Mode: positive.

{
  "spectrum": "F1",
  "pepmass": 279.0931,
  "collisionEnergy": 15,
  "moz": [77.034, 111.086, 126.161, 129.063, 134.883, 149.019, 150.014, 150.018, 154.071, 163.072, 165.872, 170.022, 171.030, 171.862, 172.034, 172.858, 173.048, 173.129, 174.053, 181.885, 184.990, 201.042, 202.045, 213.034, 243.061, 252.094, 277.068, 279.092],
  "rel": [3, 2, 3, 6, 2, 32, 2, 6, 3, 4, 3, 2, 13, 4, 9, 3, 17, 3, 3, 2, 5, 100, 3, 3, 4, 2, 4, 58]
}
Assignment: The ion is C18H16OP+. Some main peaks are unassigned, so the spectrum may be mixed. It comes off at 12.1 min.

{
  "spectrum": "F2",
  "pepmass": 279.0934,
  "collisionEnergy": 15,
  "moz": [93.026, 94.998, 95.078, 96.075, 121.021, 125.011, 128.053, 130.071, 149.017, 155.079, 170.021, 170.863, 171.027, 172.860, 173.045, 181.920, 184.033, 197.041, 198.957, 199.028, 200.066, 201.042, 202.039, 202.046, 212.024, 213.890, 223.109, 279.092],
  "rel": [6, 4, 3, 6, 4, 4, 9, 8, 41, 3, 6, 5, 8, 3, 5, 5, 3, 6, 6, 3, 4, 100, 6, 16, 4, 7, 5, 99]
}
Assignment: Tentative composition C18H16OP+. Some main peaks are unassigned, so the spectrum may be mixed. It comes off at 12.2 min.

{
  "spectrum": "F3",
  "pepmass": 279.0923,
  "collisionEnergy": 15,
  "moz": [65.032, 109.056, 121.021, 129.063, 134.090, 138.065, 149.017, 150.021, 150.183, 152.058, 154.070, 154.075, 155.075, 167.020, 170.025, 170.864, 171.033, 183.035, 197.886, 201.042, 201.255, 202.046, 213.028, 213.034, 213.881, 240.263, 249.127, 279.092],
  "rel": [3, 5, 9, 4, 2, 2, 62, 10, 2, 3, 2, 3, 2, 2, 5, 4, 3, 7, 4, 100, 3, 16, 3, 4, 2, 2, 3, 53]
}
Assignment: The ion is C18H16OP+. Some main peaks are unassigned, so the spectrum may be mixed. It comes off at 12.2 min.

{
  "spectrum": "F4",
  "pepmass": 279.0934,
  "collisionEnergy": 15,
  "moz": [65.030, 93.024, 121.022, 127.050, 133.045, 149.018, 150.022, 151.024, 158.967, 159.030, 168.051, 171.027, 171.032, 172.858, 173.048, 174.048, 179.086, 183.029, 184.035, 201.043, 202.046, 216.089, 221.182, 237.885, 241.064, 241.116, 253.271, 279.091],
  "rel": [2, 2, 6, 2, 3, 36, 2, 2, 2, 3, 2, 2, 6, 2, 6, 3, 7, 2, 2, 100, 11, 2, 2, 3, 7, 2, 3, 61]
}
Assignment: The ion is C18H16OP+. This scan alone may not settle the call. Some main peaks are unassigned, so the spectrum may be mixed. It comes off at 12.2 min.

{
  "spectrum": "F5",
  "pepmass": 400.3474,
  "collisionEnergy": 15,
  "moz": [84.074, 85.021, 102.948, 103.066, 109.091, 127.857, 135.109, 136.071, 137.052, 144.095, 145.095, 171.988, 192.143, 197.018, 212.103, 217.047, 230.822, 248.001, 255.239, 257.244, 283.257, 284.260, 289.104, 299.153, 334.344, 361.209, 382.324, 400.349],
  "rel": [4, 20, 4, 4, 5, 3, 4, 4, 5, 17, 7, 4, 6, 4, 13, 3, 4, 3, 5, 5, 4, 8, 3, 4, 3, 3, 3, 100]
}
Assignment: No confident match or formula. It comes off at 12.2 min.

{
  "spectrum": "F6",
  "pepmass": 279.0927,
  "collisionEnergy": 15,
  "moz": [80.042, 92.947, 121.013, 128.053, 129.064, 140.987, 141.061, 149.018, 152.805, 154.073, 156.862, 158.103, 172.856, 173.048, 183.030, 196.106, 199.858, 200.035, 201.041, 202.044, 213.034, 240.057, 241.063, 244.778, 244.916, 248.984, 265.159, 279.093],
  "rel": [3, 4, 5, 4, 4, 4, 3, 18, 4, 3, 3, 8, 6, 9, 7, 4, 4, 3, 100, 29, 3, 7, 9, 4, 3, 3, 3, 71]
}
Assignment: The ion is C18H16OP+. Some main peaks are unassigned, so the spectrum may be mixed. It comes off at 12.3 min.

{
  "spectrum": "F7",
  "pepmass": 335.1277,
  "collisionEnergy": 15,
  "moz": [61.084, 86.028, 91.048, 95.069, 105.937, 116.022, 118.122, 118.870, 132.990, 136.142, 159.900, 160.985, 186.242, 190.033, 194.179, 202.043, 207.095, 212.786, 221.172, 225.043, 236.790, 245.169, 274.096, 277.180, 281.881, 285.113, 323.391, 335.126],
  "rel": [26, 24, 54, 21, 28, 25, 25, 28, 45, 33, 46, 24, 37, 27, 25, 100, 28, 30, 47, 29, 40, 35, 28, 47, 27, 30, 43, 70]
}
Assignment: Not annotated. It comes off at 12.1 min.

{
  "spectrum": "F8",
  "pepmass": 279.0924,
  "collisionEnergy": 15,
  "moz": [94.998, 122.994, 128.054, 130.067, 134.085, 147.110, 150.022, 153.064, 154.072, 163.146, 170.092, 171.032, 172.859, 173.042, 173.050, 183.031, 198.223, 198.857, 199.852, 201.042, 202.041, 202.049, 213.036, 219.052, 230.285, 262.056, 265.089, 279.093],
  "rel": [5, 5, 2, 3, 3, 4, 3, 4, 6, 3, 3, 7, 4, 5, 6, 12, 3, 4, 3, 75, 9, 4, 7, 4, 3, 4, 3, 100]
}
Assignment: The ion is C18H16OP+. It comes off at 12.1 min.

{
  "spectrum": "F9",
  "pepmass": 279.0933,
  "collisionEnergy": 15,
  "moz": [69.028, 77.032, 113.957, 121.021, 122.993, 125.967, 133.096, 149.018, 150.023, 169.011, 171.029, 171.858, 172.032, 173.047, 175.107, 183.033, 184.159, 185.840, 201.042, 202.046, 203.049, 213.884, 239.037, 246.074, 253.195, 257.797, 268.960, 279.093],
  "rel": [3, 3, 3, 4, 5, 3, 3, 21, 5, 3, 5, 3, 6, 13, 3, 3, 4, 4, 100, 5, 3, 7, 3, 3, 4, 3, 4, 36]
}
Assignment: The ion is C18H16OP+. Some main peaks are unassigned, so the spectrum may be mixed. It comes off at 12.2 min.

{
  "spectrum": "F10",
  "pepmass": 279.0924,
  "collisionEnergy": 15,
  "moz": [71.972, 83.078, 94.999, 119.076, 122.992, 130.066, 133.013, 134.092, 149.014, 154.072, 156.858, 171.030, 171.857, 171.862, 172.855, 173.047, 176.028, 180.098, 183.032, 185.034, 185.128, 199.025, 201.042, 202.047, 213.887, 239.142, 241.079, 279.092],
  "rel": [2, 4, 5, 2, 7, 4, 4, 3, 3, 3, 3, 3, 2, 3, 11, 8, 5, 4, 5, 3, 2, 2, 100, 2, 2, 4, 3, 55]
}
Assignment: [M+H]+ of C18H15OP; best candidate, uncertain: Triphenylphosphine oxide, O=P(c1ccccc1)(c1ccccc1)c1ccccc1. Some main peaks are unassigned, so the spectrum may be mixed. It comes off at 12.1 min.

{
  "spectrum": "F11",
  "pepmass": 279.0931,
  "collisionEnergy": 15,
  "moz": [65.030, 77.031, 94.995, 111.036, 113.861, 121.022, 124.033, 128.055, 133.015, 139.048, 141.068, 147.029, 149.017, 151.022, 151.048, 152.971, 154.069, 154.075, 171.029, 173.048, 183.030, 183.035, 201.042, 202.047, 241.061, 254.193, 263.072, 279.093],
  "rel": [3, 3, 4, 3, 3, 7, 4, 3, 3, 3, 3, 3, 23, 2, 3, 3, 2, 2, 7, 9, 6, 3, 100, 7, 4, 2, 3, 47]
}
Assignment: The ion is C18H16OP+. This scan alone may not settle the call. Some main peaks are unassigned, so the spectrum may be mixed. It comes off at 12.1 min.

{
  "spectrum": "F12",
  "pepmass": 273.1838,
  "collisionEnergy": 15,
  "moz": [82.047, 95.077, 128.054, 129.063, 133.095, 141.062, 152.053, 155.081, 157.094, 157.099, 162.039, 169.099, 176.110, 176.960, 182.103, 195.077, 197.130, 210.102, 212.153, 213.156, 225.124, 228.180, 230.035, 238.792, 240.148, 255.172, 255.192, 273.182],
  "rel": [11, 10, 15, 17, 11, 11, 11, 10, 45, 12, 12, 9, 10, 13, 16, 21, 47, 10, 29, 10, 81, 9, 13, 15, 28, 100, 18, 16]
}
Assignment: [M+H]+ of C18H24O2; best candidate, uncertain: Galaxolidone, CC1COC(=O)c2cc3c(cc21)C(C)(C)C(C)C3(C)C. It comes off at 12.2 min.

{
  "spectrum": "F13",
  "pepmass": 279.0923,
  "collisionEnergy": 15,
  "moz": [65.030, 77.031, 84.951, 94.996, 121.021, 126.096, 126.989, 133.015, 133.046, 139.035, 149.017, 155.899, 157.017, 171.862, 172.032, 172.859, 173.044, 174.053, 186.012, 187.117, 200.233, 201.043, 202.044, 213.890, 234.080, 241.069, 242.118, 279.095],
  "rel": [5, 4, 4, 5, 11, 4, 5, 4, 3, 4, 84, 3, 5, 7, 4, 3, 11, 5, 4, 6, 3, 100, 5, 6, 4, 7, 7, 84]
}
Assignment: Tentative composition C18H16OP+. Some main peaks are unassigned, so the spectrum may be mixed. It comes off at 12.2 min.

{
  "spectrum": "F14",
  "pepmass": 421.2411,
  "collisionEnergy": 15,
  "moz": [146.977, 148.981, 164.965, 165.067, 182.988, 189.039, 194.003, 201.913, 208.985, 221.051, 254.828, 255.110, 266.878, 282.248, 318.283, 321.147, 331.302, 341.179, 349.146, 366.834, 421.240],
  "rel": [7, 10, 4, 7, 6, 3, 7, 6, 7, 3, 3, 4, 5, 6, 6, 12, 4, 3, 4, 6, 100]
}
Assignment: Tentative composition C19H34N4NaO5+. This spectrum alone may not be enough to confirm it. (p = 0.55). It comes off at 12.1 min.
Peak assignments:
221.051: C8H10N2NaO4+
255.110: C10H15N4O4+
349.146: C14H22N4NaO5+ (C5H12 lost)
421.240: precursor

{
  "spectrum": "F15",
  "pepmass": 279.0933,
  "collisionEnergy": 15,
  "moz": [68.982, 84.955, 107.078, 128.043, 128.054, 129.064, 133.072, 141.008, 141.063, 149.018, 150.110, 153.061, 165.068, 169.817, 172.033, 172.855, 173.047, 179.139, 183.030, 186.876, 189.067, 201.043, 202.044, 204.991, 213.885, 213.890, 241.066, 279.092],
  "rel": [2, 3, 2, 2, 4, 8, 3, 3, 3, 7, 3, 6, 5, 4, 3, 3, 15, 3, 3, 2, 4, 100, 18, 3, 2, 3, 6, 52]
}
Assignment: [M+H]+ of C18H15OP; best candidate, uncertain: Triphenylphosphine oxide, O=P(c1ccccc1)(c1ccccc1)c1ccccc1. Some main peaks are unassigned, so the spectrum may be mixed. It comes off at 12.3 min.

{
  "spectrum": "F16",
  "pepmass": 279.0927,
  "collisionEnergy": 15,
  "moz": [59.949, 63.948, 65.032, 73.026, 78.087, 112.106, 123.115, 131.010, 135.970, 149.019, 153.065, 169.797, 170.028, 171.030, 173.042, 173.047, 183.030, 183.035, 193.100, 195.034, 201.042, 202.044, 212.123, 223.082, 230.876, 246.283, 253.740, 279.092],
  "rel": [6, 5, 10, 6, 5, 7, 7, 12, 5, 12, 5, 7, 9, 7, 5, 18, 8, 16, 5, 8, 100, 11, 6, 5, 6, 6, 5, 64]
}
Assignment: The ion is C18H16OP+. Some main peaks are unassigned, so the spectrum may be mixed. It comes off at 12.3 min.

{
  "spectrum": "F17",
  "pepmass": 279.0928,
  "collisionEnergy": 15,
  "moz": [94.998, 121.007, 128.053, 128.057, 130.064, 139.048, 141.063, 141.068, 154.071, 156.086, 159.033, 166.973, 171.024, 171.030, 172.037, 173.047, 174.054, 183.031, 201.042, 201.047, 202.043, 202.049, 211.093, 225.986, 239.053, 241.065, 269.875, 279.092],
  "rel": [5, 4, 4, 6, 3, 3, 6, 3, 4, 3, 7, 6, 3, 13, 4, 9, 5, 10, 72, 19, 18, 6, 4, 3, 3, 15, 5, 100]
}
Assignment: The ion is C18H16OP+. It comes off at 12.1 min.

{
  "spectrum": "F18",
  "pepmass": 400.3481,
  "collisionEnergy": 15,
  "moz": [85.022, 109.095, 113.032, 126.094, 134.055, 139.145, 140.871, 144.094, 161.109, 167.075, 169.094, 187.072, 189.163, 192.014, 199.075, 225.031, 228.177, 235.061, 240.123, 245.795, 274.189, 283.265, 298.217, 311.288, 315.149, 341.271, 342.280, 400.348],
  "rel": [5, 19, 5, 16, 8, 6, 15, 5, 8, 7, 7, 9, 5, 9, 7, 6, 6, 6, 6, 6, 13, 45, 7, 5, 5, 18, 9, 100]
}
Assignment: Losses from the precursor: C3H9N to 341.271. It comes off at 12.2 min.

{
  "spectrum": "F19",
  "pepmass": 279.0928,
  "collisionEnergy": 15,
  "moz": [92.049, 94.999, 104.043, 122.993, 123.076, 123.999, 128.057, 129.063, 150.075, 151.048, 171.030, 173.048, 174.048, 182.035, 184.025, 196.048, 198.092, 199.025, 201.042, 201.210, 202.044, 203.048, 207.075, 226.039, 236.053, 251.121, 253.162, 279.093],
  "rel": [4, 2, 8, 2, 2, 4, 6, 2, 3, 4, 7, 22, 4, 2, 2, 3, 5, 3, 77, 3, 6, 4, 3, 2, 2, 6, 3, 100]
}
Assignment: [M+H]+ of C18H15OP; best candidate, uncertain: Triphenylphosphine oxide, O=P(c1ccccc1)(c1ccccc1)c1ccccc1. It comes off at 12.1 min.

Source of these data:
MS platform: Waters SYNAPT G2-S
